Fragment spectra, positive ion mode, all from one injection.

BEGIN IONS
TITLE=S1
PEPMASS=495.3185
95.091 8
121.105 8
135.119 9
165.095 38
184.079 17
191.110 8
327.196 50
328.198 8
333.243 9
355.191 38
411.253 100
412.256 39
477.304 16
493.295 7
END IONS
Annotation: Small ions: 135.119 C10H15+. RT 6.5 min.

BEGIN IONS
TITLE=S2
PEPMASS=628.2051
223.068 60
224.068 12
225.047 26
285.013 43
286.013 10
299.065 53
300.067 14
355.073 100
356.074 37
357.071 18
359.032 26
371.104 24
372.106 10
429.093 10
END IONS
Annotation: Likely siloxane background ion. A better scan would help confirm this. RT 9.1 min.

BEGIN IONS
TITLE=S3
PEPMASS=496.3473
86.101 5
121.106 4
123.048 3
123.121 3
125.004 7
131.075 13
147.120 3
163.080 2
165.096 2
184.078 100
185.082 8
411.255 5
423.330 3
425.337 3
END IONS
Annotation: Ion formula probably C24H51NO7P+. Class: Glycerophospholipids. RT 6.6 min.
Fragment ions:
  184.078: C12H10NO+
  411.255: C19H40O7P+

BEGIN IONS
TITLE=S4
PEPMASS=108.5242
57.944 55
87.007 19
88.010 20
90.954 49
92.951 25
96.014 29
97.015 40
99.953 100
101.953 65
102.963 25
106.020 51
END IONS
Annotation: Likely inorganic or metal-containing ion. RT 12.4 min.

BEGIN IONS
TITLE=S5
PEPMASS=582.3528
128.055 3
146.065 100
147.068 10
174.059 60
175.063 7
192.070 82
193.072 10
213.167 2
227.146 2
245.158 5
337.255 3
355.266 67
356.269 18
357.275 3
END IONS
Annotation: Ion formula probably C30H50N3O6S+. The selected precursor is its M+2 isotope peak. RT 6.3 min.

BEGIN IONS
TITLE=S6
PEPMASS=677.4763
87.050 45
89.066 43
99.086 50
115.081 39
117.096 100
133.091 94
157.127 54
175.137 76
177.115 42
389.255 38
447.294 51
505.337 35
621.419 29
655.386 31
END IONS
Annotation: Neutral losses: C4H8 to 621.419. RT 9.2 min.

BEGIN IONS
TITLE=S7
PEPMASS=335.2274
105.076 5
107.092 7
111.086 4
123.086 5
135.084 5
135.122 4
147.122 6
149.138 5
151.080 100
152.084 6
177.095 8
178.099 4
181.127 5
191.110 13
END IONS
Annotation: Candidate ion formulas, none certain: C17H35O4S+ (59% of fragment height). RT 6.1 min.

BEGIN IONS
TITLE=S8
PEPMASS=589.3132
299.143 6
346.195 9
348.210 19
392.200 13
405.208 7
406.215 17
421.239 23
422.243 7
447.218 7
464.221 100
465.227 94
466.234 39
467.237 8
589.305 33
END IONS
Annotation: Candidate ion formulas, none certain: C31H45N2O9+ (100% of fragment height). RT 4.9 min.

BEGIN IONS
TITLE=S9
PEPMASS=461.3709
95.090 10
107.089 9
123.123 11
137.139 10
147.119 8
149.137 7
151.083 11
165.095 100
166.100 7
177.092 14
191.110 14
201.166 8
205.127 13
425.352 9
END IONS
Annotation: Ion formula probably C28H49N2O3+. Much of the strong signal is not assigned to this ion. RT 7.5 min.

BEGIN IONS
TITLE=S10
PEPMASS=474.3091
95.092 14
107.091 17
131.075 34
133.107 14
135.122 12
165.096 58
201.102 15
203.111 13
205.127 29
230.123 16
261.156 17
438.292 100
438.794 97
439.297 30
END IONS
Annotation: Neutral losses: 2 H2O to 438.292. RT 7.1 min.

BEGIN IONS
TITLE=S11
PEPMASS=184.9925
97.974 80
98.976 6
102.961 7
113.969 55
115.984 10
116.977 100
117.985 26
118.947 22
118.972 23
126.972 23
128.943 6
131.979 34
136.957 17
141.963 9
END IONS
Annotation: Likely inorganic or metal-containing ion. RT 12.4 min.

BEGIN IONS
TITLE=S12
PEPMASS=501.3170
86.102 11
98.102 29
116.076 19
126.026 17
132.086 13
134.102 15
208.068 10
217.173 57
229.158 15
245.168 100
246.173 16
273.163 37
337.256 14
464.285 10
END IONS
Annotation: Candidate ion formulas, none certain: C29H45N2O3S+ (85% of fragment height). RT 4.7 min.

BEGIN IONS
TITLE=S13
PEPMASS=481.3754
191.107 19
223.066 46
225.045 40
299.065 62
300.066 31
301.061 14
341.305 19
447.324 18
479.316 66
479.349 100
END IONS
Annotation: Likely siloxane background ion. RT 7.9 min.

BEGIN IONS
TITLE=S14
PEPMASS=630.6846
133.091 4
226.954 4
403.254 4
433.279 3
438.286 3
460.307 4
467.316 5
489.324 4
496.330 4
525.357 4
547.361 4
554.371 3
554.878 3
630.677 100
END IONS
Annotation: Likely inorganic or metal-containing ion. A better scan would help confirm this. RT 11.6 min.

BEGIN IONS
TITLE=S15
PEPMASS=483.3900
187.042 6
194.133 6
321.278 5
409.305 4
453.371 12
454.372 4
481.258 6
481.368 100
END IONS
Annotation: Candidate ion formulas, none certain: C32H51O3+ (67% of fragment height). RT 8.3 min.

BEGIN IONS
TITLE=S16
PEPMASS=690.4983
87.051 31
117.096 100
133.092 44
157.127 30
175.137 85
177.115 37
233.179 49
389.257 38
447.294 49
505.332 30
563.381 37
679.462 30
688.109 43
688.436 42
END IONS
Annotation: Ion formula probably C33H72NO13+. The call may need more than this one scan. Much of the strong signal is not assigned to this ion. RT 9.1 min.

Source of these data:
Organism or sample type: Mus musculus
MS platform: impact
Sample metadata: time: day 10 post-infection; infection phase: post; health: Chagas disease (infected); treatment: Trypanosoma cruzi infection (CL+Luc); method: LC-MS C18 positive ESI, maXis Impact; latitude and longitude as deposited: 32.84 N, 117.26 W; material: feces; extract: 50% methanol
Tags: Chagas, fecal, Trypanosoma cruzi
Accession: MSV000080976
